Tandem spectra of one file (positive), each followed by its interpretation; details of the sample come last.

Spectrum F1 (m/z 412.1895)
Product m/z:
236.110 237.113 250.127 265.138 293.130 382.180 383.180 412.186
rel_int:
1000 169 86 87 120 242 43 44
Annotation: [M+H]+ of C19H29N3O5S; probably Lipothiazole D, CC(C)CCCCCc1nc(C=CC(=O)NCC(=O)NC(CO)C(=O)O)cs1 or a near isomer. Estimated probability 0.75. RT = 590 s.
Peaks:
  236.110 C13H18NOS+
  250.127 C14H20NOS+
  265.138 C14H21N2OS+
  382.180 C18H28N3O4S+ (CH2O lost)
  412.186 C19H30N3O5S+ precursor

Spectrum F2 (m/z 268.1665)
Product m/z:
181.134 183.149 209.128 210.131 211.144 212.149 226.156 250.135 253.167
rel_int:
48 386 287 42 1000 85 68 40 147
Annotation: Ranked ion formulas (unconfirmed): C13H22N3O3+ 0.09. RT = 120 s

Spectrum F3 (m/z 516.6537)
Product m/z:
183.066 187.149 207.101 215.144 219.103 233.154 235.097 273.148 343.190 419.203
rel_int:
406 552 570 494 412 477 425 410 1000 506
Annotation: Not annotated. RT = 679 s

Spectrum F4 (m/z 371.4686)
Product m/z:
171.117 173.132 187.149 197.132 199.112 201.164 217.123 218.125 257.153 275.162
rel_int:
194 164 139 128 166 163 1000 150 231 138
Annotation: Low-mass fragments fit 171.117 C13H15+. RT = 933 s

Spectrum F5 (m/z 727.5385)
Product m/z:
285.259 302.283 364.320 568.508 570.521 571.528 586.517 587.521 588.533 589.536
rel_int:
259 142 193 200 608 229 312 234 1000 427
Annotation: Likely formula C40H75N2O7P ([M+H]+, ion C40H76N2O7P+). Estimated probability 0.74. RT = 938 s.
Peaks:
  285.259 C21H33+
  302.283 C21H36N+
  364.320 C23H42NO2+
  568.508 C38H66NO2+
  586.517 C38H68NO3+
  588.533 C38H70NO3+

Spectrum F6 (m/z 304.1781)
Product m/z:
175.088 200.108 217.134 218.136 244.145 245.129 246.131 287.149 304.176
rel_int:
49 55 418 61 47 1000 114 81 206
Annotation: [M+H]+ of C15H21N5O2; probably N=C(N)NCCCC1NC(=O)C(Cc2ccccc2)NC1=O or a near isomer. Likely class: Carboxylic acids and derivatives. Estimated probability 0.74. RT = 134 s.
Peaks:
  200.108 C13H14NO+
  217.134 C13H17N2O+ (C2H5N3O lost)
  244.145 C14H18N3O+ (CH4N2O lost)
  245.129 C14H17N2O2+ (CH5N3 lost)
  287.149 C15H19N4O2+ (NH3 lost)
  304.176 C15H22N5O2+ precursor
Chance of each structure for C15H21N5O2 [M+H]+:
  74% N=C(N)NCCCC1NC(=O)C(Cc2ccccc2)NC1=O
  26% not listed

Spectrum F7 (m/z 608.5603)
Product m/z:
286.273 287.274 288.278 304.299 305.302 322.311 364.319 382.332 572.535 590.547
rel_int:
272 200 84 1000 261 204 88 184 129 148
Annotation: Probably Cer 38:2;O3, C38H73NO4, as [M+H]+. Estimated probability 0.89. RT = 1196 s.
Peaks:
  286.273 C17H36NO2+
  287.274 C21H35+
  304.299 C21H38N+
  322.311 C21H40NO+
  364.319 C23H42NO2+
  382.332 C23H44NO3+
  590.547 C38H72NO3+ (H2O lost)

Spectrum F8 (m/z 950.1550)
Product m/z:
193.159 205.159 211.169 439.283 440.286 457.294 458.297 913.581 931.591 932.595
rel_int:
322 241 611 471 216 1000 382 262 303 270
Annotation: No annotation. RT = 642 s

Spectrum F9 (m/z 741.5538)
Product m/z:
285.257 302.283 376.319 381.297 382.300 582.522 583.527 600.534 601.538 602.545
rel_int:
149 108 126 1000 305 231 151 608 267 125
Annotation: Tentative composition C41H78N2O7P+. RT = 1041 s

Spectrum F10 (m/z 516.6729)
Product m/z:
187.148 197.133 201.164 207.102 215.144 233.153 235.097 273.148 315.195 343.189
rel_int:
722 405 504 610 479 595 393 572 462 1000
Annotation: No annotation. RT = 676 s

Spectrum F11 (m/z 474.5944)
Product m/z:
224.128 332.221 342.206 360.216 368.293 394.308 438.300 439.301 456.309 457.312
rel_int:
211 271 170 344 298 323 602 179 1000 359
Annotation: No annotation. RT = 649 s

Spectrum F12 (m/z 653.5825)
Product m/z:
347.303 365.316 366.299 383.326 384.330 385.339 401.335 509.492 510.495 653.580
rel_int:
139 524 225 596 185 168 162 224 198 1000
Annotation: Ranked ion formulas (unconfirmed): C39H77N2O5+ 0.62. If right, neutral C39H76N2O5, [M+H]+. Assuming C39H77N2O5+: fragment formulas: 509.492 C33H65O3+, 401.335 C22H45N2O4+, 385.339 C22H45N2O3+, 383.326 C22H43N2O3+, 366.299 C22H40NO3+, 365.316 C22H41N2O2+. RT = 1091 s

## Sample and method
Sample origin: Sorangium cellulosum
Acquired on: maXis 4G
Extract: culture extract
Strain: So ceGT47
Method: SPL-MS2
Medium: H medium
Study: Sorangium cellulosum So ce38 and So ceGT47, various media, auto-MS2 and SPL-MS2
